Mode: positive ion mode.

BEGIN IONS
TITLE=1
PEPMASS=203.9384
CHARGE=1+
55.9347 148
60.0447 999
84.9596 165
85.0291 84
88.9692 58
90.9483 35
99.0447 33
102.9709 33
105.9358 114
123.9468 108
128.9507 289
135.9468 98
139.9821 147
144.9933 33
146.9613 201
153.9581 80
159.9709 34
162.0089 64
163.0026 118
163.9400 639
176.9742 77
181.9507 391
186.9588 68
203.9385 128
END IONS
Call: Likely inorganic or metal-containing ion. Retention 7 s.

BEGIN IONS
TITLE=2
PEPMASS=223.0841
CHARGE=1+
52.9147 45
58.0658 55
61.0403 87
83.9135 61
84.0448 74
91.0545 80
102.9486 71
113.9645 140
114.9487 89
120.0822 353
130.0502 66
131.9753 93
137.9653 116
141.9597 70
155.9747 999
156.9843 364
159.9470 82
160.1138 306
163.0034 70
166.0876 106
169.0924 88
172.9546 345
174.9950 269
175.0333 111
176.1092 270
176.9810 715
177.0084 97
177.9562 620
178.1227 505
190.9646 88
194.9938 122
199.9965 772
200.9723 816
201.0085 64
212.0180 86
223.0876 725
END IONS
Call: Fragments with one fitting formula: 130.0502 C5H8NO3+, 91.0545 C7H7+, 84.0448 C4H6NO+, 58.0658 C3H8N+. Retention 38 s.

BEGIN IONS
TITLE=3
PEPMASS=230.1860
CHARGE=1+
70.0658 43 C4H8N+ (C7H16N2O2 lost)
72.0809 150 C4H10N+ (C7H14N2O2 lost)
85.0284 241 C4H5O2+ (C7H19N3 lost)
86.0964 232 C5H12N+ (C6H12N2O2 lost)
98.0607 32
100.0766 59 C5H10NO+ (C6H14N2O lost)
125.1073 381 C7H13N2+ (C4H11NO2 lost)
126.0913 810 C7H12NO+ (C4H12N2O lost)
126.1122 45
127.0963 53
128.9520 38
142.1607 55
143.1180 171 C7H15N2O+ (C4H9NO lost)
173.0831 50
185.0715 102
185.1284 999 C9H17N2O2+ (C2H7N lost)
186.1151 116
186.1343 139
214.1466 49
END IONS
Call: Tentative composition C11H24N3O2+. Retention 39 s.

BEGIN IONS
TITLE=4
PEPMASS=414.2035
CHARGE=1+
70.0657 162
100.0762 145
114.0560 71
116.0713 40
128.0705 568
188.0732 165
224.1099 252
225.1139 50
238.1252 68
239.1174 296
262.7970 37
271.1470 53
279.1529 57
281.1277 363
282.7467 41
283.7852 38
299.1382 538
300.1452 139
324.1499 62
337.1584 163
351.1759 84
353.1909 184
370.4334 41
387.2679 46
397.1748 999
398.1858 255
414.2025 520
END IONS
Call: Fragments with one fitting formula: 100.0762 C5H10NO+, 70.0657 C4H8N+. Retention 45 s.

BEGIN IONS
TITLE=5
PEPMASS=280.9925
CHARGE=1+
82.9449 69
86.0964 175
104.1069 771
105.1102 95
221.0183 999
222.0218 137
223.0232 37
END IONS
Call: Likely inorganic or metal-containing ion. A better scan would help confirm this. Retention 13 s.

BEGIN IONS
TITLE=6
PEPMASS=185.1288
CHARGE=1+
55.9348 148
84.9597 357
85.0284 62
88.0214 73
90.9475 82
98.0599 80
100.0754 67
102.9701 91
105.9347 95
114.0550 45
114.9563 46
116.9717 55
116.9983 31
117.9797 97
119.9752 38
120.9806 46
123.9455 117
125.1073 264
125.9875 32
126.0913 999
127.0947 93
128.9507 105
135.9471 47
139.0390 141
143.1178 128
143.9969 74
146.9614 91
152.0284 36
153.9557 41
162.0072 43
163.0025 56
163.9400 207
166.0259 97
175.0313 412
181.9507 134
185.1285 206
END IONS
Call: Likely formula C9H16N2O2 ([M+H]+, ion C9H17N2O2+). Much of the strong signal is not assigned to this ion. Retention 44 s.

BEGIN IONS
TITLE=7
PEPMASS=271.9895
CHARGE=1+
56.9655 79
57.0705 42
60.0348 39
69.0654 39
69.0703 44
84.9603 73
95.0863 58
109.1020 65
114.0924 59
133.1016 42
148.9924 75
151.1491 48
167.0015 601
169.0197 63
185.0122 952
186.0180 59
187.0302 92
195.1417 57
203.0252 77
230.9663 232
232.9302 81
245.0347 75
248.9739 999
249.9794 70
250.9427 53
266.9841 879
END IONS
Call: Likely metal adduct ion. Retention 55 s.

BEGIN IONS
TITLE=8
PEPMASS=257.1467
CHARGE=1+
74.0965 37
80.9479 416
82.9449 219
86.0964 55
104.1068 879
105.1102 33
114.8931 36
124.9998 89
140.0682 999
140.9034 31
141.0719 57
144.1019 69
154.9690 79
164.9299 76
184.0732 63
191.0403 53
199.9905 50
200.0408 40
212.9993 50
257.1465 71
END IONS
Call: Fragments with one fitting formula: 104.1068 C5H14NO+, 86.0964 C5H12N+. Retention 17 s.

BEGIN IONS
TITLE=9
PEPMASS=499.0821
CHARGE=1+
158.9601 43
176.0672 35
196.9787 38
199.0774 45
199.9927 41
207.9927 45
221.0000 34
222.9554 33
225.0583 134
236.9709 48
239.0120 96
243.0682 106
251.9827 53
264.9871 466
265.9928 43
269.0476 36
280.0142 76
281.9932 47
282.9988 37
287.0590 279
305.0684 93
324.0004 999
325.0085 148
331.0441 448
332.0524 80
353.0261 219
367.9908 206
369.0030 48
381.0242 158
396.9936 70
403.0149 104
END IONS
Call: Probably not a sample metabolite as such: iron adduct ion, FeC16H29NO11S+. Retention 23 s.

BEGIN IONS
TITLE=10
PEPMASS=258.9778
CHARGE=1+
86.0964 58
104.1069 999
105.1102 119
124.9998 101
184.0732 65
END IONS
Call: No confident match or formula. Retention 13 s.

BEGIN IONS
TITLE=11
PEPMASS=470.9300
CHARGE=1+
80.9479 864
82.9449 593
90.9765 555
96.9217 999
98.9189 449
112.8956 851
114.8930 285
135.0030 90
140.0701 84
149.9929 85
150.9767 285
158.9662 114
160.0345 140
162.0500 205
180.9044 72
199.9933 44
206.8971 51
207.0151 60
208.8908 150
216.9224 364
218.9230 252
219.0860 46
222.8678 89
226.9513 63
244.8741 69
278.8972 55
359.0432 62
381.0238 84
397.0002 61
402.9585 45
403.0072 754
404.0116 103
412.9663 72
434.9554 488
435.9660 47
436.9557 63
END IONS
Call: Likely inorganic or metal-containing ion. Retention 16 s.

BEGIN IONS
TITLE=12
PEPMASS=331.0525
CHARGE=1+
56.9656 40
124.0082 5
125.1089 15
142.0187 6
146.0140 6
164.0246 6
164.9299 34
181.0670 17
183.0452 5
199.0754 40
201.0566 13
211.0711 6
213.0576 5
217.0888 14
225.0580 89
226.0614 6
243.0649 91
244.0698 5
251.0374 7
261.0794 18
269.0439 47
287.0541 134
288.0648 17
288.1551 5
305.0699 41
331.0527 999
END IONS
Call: Tentative composition C10H16KN2O8+. This ion alone may not settle the call. Retention 20 s.

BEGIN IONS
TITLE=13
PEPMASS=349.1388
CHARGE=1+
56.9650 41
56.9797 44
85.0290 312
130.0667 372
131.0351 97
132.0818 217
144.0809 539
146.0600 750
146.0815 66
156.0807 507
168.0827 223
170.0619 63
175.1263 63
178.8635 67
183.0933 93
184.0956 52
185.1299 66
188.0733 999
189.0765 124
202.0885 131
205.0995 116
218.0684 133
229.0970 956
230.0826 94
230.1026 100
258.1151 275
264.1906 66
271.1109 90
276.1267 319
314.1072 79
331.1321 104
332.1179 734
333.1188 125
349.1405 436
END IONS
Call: Tentative composition C17H21N2O6+. This ion alone may not settle the call. Retention 40 s.

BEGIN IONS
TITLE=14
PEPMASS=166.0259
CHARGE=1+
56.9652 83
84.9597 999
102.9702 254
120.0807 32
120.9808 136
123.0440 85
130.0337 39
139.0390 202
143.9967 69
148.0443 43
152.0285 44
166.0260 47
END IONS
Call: Probably not a sample metabolite as such: calcium adduct ion, CaC2H10N2O4+. Retention 24 s.

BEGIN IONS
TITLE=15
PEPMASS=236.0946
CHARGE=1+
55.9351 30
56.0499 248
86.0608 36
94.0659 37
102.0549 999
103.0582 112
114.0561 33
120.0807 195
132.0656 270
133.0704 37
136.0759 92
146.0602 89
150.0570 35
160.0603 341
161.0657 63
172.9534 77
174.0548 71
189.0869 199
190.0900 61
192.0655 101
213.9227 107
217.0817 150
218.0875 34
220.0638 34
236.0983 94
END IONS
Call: Tentative composition C8H15N2O6+. The selected precursor is its M+1 isotope peak. Retention 30 s.

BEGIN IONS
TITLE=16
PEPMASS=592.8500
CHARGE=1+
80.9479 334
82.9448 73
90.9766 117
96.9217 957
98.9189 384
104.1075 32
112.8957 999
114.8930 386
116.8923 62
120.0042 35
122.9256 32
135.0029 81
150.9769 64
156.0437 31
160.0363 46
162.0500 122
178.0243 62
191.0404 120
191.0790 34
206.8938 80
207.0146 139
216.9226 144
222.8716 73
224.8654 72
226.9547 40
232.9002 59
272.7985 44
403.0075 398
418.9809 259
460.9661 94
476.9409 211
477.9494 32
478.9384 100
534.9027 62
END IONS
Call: Likely inorganic or metal-containing ion. Retention 16 s.

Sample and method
Sample origin: Homo sapiens
Acquired on: Q Exactive
Preparation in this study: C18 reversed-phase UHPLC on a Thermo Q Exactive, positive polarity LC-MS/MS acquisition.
Material: blood plasma
Method: C18 RP-UHPLC, positive mode, Q Exactive
Study: ONR HumanStudy
